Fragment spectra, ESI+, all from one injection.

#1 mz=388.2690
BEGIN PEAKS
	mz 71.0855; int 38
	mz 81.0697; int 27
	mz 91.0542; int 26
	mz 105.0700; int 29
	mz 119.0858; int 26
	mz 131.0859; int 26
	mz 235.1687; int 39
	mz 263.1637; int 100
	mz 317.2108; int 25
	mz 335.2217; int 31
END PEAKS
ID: C20H38NO6+; most likely C20H34O6 as [M+NH4]+. No structure assigned. Class: Fatty Acyls. Confidence 0.90. Eluted at 5.5 min.
Fragment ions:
  m/z 335.2217 C20H31O4+ (2 H2O + NH3 lost)
  m/z 317.2108 C20H29O3+ (H9NO3 lost)
  m/z 131.0859 C10H11+
  m/z 119.0858 C9H11+
  m/z 105.0700 C8H9+
  m/z 91.0542 C7H7+
  m/z 81.0697 C6H9+
  m/z 71.0855 C5H11+
Candidates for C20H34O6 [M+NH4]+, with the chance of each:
  CCCCCC(=O)CCC1OC(O)CC(O)C1CC=CCCCC(=O)O (0.15)
  CCCCCC1OC(C(O)C=CC(O)CC=CCCCC(=O)O)CC1O (0.05)
  CCCCCC(O)C1CC(O)C(C=CC(O)CC=CCCCC(=O)O)O1 (0.04)
  something else (0.76)

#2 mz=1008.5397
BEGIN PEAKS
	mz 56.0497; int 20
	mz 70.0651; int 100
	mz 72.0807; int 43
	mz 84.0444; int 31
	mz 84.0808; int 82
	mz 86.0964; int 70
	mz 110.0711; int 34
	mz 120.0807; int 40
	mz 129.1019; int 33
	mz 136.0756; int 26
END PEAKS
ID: Fragments with one fitting formula: 136.0756 C8H10NO+, 129.1019 C6H13N2O+, 120.0807 C8H10N+, 110.0711 C5H8N3+, 86.0964 C5H12N+, 84.0808 C5H10N+, 84.0444 C4H6NO+, 72.0807 C4H10N+, 70.0651 C4H8N+, 56.0497 C3H6N+. No confident formula. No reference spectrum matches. Eluted at 5.5 min.

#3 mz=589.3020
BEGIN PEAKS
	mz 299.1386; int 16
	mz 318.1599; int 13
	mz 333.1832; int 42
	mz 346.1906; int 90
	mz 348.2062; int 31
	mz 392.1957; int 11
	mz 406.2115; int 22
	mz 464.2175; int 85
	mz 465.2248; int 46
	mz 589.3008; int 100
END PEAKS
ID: C33H41N4O6+; most likely C33H40N4O6 as [M+H]+. No structure assigned. Class: Tetrapyrroles and derivatives. Confidence 0.85. Eluted at 5.5 min.
Fragment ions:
  m/z 589.3008 C33H41N4O6+ (precursor)
  m/z 464.2175 C26H30N3O5+
  m/z 406.2115 C24H28N3O3+
  m/z 392.1957 C23H26N3O3+
  m/z 348.2062 C22H26N3O+
  m/z 346.1906 C22H24N3O+
  m/z 318.1599 C20H20N3O+
  m/z 299.1386 C17H19N2O3+
Candidates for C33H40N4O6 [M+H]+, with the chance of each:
  CC=C1C(=CC2=NC(=Cc3[nH]c(CC4NC(=O)C(CC)=C4C)c(C)c3CCC(=O)O)C(CCC(=O)O)=C2C)NC(=O)C1C (in silico) (0.10)
  something else (0.90)

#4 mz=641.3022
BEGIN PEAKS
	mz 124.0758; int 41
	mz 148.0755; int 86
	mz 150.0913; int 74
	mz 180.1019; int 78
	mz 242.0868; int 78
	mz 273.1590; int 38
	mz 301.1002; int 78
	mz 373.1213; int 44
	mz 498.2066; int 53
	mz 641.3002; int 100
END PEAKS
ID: Ion formula probably C33H45N4O7S+. A better scan would help confirm this. Confidence 0.71. Eluted at 5.5 min.
Fragment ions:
  m/z 641.3002 C33H45N4O7S+ (precursor)
  m/z 373.1213 C19H21N2O4S+
  m/z 273.1590 C16H21N2O2+
  m/z 242.0868 C14H14N2S+•
  m/z 180.1019 C10H14NO2+
  m/z 150.0913 C9H12NO+
  m/z 148.0755 C9H10NO+
  m/z 124.0758 C7H10NO+
Candidates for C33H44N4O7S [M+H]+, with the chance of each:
  CCC1=C(C)C(=O)NC1Cc1[nH]c(Cc2[nH]c(CC3NC4(OO4)C(CCS)=C3C)c(C)c2CCC(=O)O)c(CCC(=O)O)c1C (0.06)
  C=CC1=C(O)NC(CC2NC(=Cc3[nH]c(C=C4NC(=O)C(C)C4C(C)S)c(C)c3CCC(=O)O)C(CCC(=O)O)=C2CO)C1C (0.04)
  something else (0.90)

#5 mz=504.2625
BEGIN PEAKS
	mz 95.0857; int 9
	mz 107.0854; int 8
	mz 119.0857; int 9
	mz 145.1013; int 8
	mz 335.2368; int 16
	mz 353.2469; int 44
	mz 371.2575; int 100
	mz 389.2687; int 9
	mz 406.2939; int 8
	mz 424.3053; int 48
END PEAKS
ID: Ion formula C24H42NO8S+; adduct and structure open. Eluted at 5.5 min.

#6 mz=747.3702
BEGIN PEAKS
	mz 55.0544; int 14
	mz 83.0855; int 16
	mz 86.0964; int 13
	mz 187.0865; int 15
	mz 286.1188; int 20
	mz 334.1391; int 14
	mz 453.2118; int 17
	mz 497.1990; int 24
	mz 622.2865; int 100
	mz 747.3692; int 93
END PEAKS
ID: Fragments with one fitting formula: 86.0964 C5H12N+, 83.0855 C6H11+, 55.0544 C4H7+. Formula candidates: C38H55N2O13+ (score 0.11, explains 95%). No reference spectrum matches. Eluted at 5.5 min.

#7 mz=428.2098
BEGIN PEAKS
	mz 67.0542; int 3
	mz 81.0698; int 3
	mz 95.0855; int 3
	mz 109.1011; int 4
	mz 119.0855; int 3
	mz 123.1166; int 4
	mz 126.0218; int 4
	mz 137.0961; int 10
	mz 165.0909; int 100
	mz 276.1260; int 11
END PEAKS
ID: C21H34NO6S+; most likely C21H33NO6S as [M+H]+. No structure assigned. Confidence 0.89. Eluted at 5.5 min.
Fragment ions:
  m/z 276.1260 C12H22NO4S+
  m/z 165.0909 C10H13O2+
  m/z 137.0961 C9H13O+
  m/z 109.1011 C8H13+
Candidates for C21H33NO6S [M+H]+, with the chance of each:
  Cc1c(C)c2c(c(C)c1O)CCC(C)(CCCC(C)C(=O)NCCS(=O)(=O)O)O2 (in silico) (0.23)
  something else (0.77)

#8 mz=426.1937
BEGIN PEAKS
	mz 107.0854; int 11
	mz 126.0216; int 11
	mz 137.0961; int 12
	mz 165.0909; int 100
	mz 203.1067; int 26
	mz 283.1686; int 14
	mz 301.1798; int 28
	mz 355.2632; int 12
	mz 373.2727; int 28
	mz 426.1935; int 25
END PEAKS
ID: Ion formula probably C21H32NO6S+. Confidence 0.65. Eluted at 5.5 min.
Fragment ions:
  m/z 426.1935 C21H32NO6S+ (precursor)
  m/z 301.1798 C19H25O3+
  m/z 283.1686 C19H23O2+
  m/z 203.1067 C13H15O2+
  m/z 165.0909 C10H13O2+
  m/z 137.0961 C9H13O+
  m/z 126.0216 C2H8NO3S+
  m/z 107.0854 C8H11+

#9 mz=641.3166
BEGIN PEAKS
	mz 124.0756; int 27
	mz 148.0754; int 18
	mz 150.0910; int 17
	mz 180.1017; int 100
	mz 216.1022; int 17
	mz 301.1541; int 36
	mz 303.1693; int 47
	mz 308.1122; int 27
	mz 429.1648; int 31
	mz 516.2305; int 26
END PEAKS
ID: Fragments with one fitting formula: 150.0910 C9H12NO+, 124.0756 C7H10NO+. No confident formula. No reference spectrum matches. Eluted at 5.5 min.

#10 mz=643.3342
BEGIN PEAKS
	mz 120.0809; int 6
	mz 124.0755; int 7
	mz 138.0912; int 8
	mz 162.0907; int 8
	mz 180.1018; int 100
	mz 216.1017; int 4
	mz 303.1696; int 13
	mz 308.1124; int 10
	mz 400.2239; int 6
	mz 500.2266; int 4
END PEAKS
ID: C33H47N4O9+; most likely C33H46N4O9 as [M+H]+. No structure assigned. Confidence 0.76. Eluted at 5.5 min.
Fragment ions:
  m/z 500.2266 C27H34NO8+
  m/z 308.1124 C15H18NO6+
  m/z 303.1696 C17H23N2O3+
  m/z 216.1017 C13H14NO2+
  m/z 180.1018 C10H14NO2+
  m/z 162.0907 C10H12NO+
  m/z 138.0912 C8H12NO+
  m/z 124.0755 C7H10NO+
  m/z 120.0809 C8H10N+

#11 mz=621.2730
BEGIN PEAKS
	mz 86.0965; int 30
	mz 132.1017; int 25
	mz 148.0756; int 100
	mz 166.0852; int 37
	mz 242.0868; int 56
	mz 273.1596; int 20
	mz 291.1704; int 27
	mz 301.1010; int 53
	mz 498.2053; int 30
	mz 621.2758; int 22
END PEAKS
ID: Fragments with one fitting formula: 132.1017 C6H14NO2+, 86.0965 C5H12N+. No confident formula. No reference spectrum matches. Eluted at 5.6 min.

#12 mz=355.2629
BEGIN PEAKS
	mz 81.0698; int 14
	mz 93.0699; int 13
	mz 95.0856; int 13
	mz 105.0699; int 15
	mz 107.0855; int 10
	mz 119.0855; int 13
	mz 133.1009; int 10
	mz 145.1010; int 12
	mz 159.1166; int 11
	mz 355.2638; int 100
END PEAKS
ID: Fragments with one fitting formula: 159.1166 C12H15+, 145.1010 C11H13+, 133.1009 C10H13+, 119.0855 C9H11+, 107.0855 C8H11+, 105.0699 C8H9+, 95.0856 C7H11+, 93.0699 C7H9+, 81.0698 C6H9+. No confident formula. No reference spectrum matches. Eluted at 5.6 min.

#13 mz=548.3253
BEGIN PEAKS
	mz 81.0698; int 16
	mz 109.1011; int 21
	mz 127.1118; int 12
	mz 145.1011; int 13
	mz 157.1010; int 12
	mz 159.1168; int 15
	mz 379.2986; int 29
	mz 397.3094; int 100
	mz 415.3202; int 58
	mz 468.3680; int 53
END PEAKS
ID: Ion formula C27H50NO8S+; adduct and structure open. Eluted at 5.6 min.

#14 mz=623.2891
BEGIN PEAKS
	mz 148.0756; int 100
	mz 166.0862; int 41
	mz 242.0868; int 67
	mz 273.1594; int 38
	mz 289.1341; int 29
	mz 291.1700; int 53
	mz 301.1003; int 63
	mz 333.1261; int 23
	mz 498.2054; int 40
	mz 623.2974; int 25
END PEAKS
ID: Ion formula probably C33H43N4O6S+. Confidence 0.66. Eluted at 5.6 min.
Fragment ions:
  m/z 498.2054 C26H32N3O5S+
  m/z 291.1700 C16H23N2O3+
  m/z 273.1594 C16H21N2O2+
  m/z 242.0868 C14H14N2S+•
  m/z 166.0862 C9H12NO2+
  m/z 148.0756 C9H10NO+

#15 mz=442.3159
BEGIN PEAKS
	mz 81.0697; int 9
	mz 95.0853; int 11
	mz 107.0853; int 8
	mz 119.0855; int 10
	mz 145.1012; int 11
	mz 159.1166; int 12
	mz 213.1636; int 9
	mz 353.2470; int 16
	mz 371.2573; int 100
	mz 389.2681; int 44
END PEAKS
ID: [M+NH4]+ of C24H40O6; a weak lead is alpha-Phocaecholic acid, CC(CC(O)C(=O)O)C1CCC2C3C(O)CC4CC(O)CCC4(C)C3CC(O)C12C or something close to it. Class: Steroids and steroid derivatives. Confidence 0.52. Eluted at 5.6 min.
Fragment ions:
  m/z 389.2681 C24H37O4+ (2 H2O + NH3 lost)
  m/z 371.2573 C24H35O3+ (H9NO3 lost)
  m/z 353.2470 C24H33O2+ (H11NO4 lost)
  m/z 213.1636 C16H21+
  m/z 159.1166 C12H15+
  m/z 145.1012 C11H13+
  m/z 119.0855 C9H11+
  m/z 107.0853 C8H11+
  m/z 95.0853 C7H11+
  m/z 81.0697 C6H9+
Candidates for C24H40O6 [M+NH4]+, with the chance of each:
  alpha-Phocaecholic acid, CC(CC(O)C(=O)O)C1CCC2C3C(O)CC4CC(O)CCC4(C)C3CC(O)C12C (0.30)
  CC(CC(O)C(=O)O)C1CC(O)C2C3C(O)CC4CC(O)CCC4(C)C3CCC12C (0.11)
  1b,3a,7b-Trihydroxy-5b-cholanoic acid, CC12CCC3C(C(O)CC4CC(O)CC(O)C43C)C1CCC2C(O)CCCC(=O)O (0.08)
  CC(CCC(=O)O)C1CCC2C3C(O)CC4CC(O)CCC4(CO)C3CC(O)C12C (0.04)
  CC(CCC(=O)O)C1(O)CCC2C3C(O)CC4CC(O)CCC4(C)C3CC(O)C21C (0.03)
  something else (0.44)

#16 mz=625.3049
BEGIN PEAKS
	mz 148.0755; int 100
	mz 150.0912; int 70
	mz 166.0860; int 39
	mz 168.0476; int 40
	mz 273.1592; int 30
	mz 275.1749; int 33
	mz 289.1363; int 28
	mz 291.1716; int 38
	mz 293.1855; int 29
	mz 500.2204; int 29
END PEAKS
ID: C33H45N4O6S+; most likely C33H44N4O6S as [M+H]+. No structure assigned. Class: Tetrapyrroles and derivatives. Confidence 0.75. Eluted at 5.6 min.
Fragment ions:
  m/z 500.2204 C26H34N3O5S+
  m/z 293.1855 C16H25N2O3+
  m/z 291.1716 C19H21N3+•
  m/z 289.1363 C16H21N2OS+
  m/z 275.1749 C16H23N2O2+
  m/z 273.1592 C16H21N2O2+
  m/z 168.0476 C8H10NOS+
  m/z 166.0860 C9H12NO2+
  m/z 150.0912 C9H12NO+
  m/z 148.0755 C9H10NO+

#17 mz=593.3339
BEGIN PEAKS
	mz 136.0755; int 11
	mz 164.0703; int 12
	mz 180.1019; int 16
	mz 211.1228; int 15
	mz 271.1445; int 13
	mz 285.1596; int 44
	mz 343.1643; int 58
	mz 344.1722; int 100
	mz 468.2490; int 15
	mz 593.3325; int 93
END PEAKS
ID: C33H45N4O6+; most likely C33H44N4O6 as [M+H]+. No structure assigned. Class: Tetrapyrroles and derivatives. Confidence 0.74. Eluted at 5.7 min.
Fragment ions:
  m/z 593.3325 C33H45N4O6+ (precursor)
  m/z 468.2490 C26H34N3O5+
  m/z 344.1722 C19H24N2O4+•
  m/z 343.1643 C19H23N2O4+
  m/z 285.1596 C17H21N2O2+
  m/z 271.1445 C16H19N2O2+
  m/z 211.1228 C14H15N2+
  m/z 180.1019 C10H14NO2+
  m/z 164.0703 C9H10NO2+
  m/z 136.0755 C8H10NO+
Candidates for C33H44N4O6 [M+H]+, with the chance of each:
  CCC1=C(C)C(CC2=NC(=Cc3[nH]c(CC4NC(=O)C(C)C4CC)c(C)c3CCC(=O)O)C(CCC(=O)O)=C2C)NC1=O (in silico) (0.17)
  something else (0.83)

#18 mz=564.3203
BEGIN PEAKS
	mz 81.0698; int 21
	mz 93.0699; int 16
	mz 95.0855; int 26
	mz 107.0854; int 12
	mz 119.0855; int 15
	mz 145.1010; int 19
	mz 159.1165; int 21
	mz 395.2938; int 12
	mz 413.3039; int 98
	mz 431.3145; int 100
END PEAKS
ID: C27H50NO9S+; most likely C27H46O9S as [M+NH4]+. No structure assigned. Eluted at 5.7 min.

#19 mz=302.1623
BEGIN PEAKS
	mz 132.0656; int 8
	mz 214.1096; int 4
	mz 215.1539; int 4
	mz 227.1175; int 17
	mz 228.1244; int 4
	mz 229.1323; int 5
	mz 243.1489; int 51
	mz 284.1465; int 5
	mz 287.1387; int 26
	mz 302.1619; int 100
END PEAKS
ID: No confident formula. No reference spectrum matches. Eluted at 5.7 min.

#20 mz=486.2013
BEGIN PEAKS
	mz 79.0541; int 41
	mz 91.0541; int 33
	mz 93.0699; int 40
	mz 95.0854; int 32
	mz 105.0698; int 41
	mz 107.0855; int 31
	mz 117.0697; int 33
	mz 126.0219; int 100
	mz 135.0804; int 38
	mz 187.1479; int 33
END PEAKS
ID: Formula candidates: C19H36NO11S+ (score 0.50, explains 100%). If right, neutral C19H35NO11S, [M+H]+. If C19H36NO11S+: peaks explained: 187.1479 C14H19+, 135.0804 C9H11O+, 126.0219 C2H8NO3S+, 117.0697 C9H9+, 107.0855 C8H11+, 105.0698 C8H9+, 95.0854 C7H11+, 93.0699 C7H9+, 91.0541 C7H7+, 79.0541 C6H7+. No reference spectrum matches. Eluted at 5.7 min.

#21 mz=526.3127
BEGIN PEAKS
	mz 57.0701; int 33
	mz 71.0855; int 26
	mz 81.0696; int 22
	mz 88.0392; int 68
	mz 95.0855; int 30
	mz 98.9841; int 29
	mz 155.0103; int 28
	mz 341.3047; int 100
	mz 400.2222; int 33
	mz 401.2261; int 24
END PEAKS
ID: Tentatively the lipid LPS 18:0 (C24H48NO9P, [M+H]+). Confidence 0.67. Eluted at 5.7 min.
Fragment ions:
  m/z 341.3047 C21H41O3+
  m/z 155.0103 C3H8O5P+
  m/z 98.9841 H4O4P+
  m/z 95.0855 C7H11+
  m/z 88.0392 C3H6NO2+
  m/z 81.0696 C6H9+
  m/z 71.0855 C5H11+
  m/z 57.0701 C4H9+

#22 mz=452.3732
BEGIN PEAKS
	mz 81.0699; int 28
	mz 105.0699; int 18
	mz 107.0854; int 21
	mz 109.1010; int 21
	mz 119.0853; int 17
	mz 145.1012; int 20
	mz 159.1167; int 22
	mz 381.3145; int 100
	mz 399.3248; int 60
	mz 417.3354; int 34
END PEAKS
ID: C27H50NO4+; most likely C27H46O4 as [M+NH4]+. No structure assigned. Class: Steroids and steroid derivatives. Confidence 0.96. Eluted at 5.8 min.
Fragment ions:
  m/z 417.3354 C27H45O3+ (H2O + NH3 lost)
  m/z 399.3248 C27H43O2+ (2 H2O + NH3 lost)
  m/z 381.3145 C27H41O+ (H9NO3 lost)
  m/z 159.1167 C12H15+
  m/z 145.1012 C11H13+
  m/z 119.0853 C9H11+
  m/z 109.1010 C8H13+
  m/z 107.0854 C8H11+
  m/z 105.0699 C8H9+
  m/z 81.0699 C6H9+
Candidates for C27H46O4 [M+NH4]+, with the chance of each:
  3alpha,7alpha,12alpha-trihydroxy-5beta-cholestan-26-al, CC(C=O)CCCC(C)C1CCC2C3C(O)CC4CC(O)CCC4(C)C3CC(O)C12C (0.12)
  5-Cholestene-3beta,7alpha,12alpha,25-tetrol, CC(CCCC(C)(C)O)C1CCC2C3C(O)C=C4CC(O)CCC4(C)C3CC(O)C12C (0.04)
  CC(CCC(O)C(C)(C)O)C1CCC2C3C(O)CC4CC(=O)CCC4(C)C3CCC12C (0.03)
  something else (0.81)

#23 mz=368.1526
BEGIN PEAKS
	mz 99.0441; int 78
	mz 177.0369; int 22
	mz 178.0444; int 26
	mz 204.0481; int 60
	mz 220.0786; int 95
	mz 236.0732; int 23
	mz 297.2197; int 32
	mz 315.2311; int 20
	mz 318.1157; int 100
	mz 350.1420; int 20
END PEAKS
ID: Ion formula probably C18H26NO5S+. Confidence 0.80. Eluted at 5.8 min.
Fragment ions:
  m/z 350.1420 C18H24NO4S+ (H2O lost)
  m/z 318.1157 C17H20NO3S+ (CH6O2 lost)
  m/z 236.0732 C12H14NO2S+
  m/z 220.0786 C12H14NOS+
  m/z 204.0481 C11H10NOS+
  m/z 178.0444 C10H10OS+•
  m/z 177.0369 C10H9OS+
  m/z 99.0441 C5H7O2+

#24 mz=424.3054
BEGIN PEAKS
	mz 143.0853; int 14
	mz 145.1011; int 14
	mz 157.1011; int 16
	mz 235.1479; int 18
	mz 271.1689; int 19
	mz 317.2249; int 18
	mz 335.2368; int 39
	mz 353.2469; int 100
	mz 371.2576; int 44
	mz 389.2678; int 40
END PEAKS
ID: Tentatively 7-Ketodeoxycholic acid, CC(CCC(=O)O)C1CCC2C3C(=O)CC4CC(O)CCC4(C)C3CC(O)C12C (C24H38O5, [M+NH4]+). Class: Steroids and steroid derivatives. Confidence 0.65. Eluted at 5.8 min.
Fragment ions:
  m/z 389.2678 C24H37O4+ (H2O + NH3 lost)
  m/z 371.2576 C24H35O3+ (2 H2O + NH3 lost)
  m/z 353.2469 C24H33O2+ (H9NO3 lost)
  m/z 335.2368 C24H31O+ (H11NO4 lost)
  m/z 157.1011 C12H13+
  m/z 145.1011 C11H13+
  m/z 143.0853 C11H11+
Candidates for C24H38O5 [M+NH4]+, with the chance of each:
  7-Ketodeoxycholic acid, CC(CCC(=O)O)C1CCC2C3C(=O)CC4CC(O)CCC4(C)C3CC(O)C12C (0.65)
  something else (0.35)

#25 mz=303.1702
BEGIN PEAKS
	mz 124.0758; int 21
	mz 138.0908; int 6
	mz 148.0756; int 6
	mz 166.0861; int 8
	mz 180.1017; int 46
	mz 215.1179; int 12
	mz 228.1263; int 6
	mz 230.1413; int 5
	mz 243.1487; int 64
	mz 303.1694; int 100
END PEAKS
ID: [M+H]+ of C17H22N2O3; a weak lead is CCC1=C(C)C(=O)NC1=Cc1[nH]c(C)c(CCC(=O)O)c1C or something close to it. Confidence 0.51. Eluted at 5.9 min.
Fragment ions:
  m/z 303.1694 C17H23N2O3+ (precursor)
  m/z 243.1487 C15H19N2O+ (C2H4O2 lost)
  m/z 228.1263 C14H16N2O+•
  m/z 215.1179 C13H15N2O+ (C4H8O2 lost)
  m/z 180.1017 C10H14NO2+
  m/z 166.0861 C9H12NO2+
  m/z 148.0756 C9H10NO+
  m/z 138.0908 C8H12NO+
  m/z 124.0758 C7H10NO+
Candidates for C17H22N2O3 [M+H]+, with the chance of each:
  CCC1=C(C)C(=O)NC1=Cc1[nH]c(C)c(CCC(=O)O)c1C (0.36)
  CCC1=C(CC)C(=Cc2[nH]cc(CCC(=O)O)c2C)NC1=O (0.03)
  something else (0.61)

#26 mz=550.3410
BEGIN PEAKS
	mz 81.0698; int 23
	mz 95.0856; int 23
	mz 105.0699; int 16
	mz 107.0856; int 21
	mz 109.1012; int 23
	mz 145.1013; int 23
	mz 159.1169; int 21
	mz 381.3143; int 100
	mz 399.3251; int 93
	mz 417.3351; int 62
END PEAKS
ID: Ion formula C27H52NO8S+; adduct and structure open. Eluted at 5.9 min.

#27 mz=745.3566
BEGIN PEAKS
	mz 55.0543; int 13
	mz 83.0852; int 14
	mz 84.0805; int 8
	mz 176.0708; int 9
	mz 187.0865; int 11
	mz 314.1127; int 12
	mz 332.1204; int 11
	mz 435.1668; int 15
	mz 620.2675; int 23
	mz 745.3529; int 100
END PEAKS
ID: Fragments with one fitting formula: 84.0805 C5H10N+, 83.0852 C6H11+, 55.0543 C4H7+. No confident formula. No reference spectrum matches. Eluted at 5.9 min.

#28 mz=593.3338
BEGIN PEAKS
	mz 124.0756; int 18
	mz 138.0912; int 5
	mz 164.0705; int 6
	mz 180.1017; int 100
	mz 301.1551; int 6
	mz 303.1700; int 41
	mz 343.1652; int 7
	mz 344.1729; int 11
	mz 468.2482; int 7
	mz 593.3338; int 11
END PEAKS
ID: [M+H]+ of C33H44N4O6, probably Urobilinogen, CCC1=C(C)C(Cc2[nH]c(Cc3[nH]c(CC4NC(=O)C(C)=C4CC)c(C)c3CCC(=O)O)c(CCC(=O)O)c2C)NC1=O. Class: Tetrapyrroles and derivatives. Confidence 0.71. Eluted at 6.1 min.
Fragment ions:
  m/z 593.3338 C33H45N4O6+ (precursor)
  m/z 468.2482 C26H34N3O5+
  m/z 344.1729 C19H24N2O4+•
  m/z 343.1652 C19H23N2O4+
  m/z 303.1700 C17H23N2O3+
  m/z 301.1551 C17H21N2O3+
  m/z 180.1017 C10H14NO2+
  m/z 164.0705 C9H10NO2+
  m/z 138.0912 C8H12NO+
  m/z 124.0756 C7H10NO+
Candidates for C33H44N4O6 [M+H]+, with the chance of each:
  Urobilinogen, CCC1=C(C)C(Cc2[nH]c(Cc3[nH]c(CC4NC(=O)C(C)=C4CC)c(C)c3CCC(=O)O)c(CCC(=O)O)c2C)NC1=O (0.71)
  CCC1=C(C)C(Cc2[nH]c(Cc3[nH]c(CC4NC(=O)C(CC)=C4C)c(C)c3CCC(=O)O)c(CCC(=O)O)c2C)NC1=O (0.06)
  something else (0.23)

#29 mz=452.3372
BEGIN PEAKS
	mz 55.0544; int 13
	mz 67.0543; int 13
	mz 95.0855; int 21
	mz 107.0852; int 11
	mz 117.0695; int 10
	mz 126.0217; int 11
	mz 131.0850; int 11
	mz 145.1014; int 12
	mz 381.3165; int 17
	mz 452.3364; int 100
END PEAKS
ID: Ion formula probably C26H46NO5+. A better scan would help confirm this. Confidence 0.75. Eluted at 6.1 min.
Fragment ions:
  m/z 452.3364 C26H46NO5+ (precursor)
  m/z 145.1014 C11H13+
  m/z 131.0850 C10H11+
  m/z 117.0695 C9H9+
  m/z 107.0852 C8H11+
  m/z 95.0855 C7H11+
  m/z 67.0543 C5H7+
  m/z 55.0544 C4H7+

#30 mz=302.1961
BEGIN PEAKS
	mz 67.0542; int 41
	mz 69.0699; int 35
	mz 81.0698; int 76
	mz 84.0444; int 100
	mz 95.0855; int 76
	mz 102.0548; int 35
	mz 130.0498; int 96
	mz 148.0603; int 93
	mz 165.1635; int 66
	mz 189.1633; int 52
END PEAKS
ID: Tentatively Glu-C10:0, CCCCCCCCCC(=O)NC(CCC(=O)O)C(=O)O (C15H27NO5, [M+H]+). Class: Carboxylic acids and derivatives. Confidence 0.69. Eluted at 6.1 min.
Fragment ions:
  m/z 189.1633 C14H21+
  m/z 165.1635 C12H21+
  m/z 148.0603 C5H10NO4+
  m/z 130.0498 C5H8NO3+
  m/z 102.0548 C4H8NO2+
  m/z 95.0855 C7H11+
  m/z 84.0444 C4H6NO+
  m/z 81.0698 C6H9+
  m/z 69.0699 C5H9+
  m/z 67.0542 C5H7+
Candidates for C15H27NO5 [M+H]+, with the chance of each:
  Glu-C10:0, CCCCCCCCCC(=O)NC(CCC(=O)O)C(=O)O (0.69)
  something else (0.31)

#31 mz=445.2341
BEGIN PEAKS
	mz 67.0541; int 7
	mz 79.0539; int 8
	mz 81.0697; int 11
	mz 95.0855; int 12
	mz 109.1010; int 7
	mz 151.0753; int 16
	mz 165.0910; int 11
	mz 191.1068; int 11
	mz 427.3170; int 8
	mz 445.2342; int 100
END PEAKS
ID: Fragments with one fitting formula: 109.1010 C8H13+, 95.0855 C7H11+, 81.0697 C6H9+, 79.0539 C6H7+, 67.0541 C5H7+. Formula candidates: C24H33N2O6+ (score 0.09, explains 83%). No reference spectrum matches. Eluted at 6.1 min.

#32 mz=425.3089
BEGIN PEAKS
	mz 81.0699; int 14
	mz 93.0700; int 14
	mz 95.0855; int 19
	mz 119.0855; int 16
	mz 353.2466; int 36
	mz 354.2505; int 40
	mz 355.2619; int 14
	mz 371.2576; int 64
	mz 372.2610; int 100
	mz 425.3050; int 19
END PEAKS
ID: Ion formula C24H42NO5+; adduct and structure open. Class: Steroids and steroid derivatives. What was isolated is the M+1 isotope of that ion. Confidence 0.98. Eluted at 6.2 min.

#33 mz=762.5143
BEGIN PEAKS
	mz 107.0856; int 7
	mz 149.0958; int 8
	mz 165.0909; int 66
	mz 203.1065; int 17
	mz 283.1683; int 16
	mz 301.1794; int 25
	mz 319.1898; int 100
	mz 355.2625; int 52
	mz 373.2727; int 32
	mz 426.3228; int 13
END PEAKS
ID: Fragments with one fitting formula: 149.0958 C10H13O+, 107.0856 C8H11+. No confident formula. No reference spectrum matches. Eluted at 6.2 min.

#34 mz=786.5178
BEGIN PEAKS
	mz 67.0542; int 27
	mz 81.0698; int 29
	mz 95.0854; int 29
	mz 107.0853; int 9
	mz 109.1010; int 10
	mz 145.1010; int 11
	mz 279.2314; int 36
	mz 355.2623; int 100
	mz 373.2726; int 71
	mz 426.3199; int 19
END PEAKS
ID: Fragments with one fitting formula: 145.1010 C11H13+, 109.1010 C8H13+, 107.0853 C8H11+, 95.0854 C7H11+, 81.0698 C6H9+, 67.0542 C5H7+. No confident formula. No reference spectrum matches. Eluted at 6.2 min.

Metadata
Sample origin: Mus musculus
MS platform: Q Exactive
Project: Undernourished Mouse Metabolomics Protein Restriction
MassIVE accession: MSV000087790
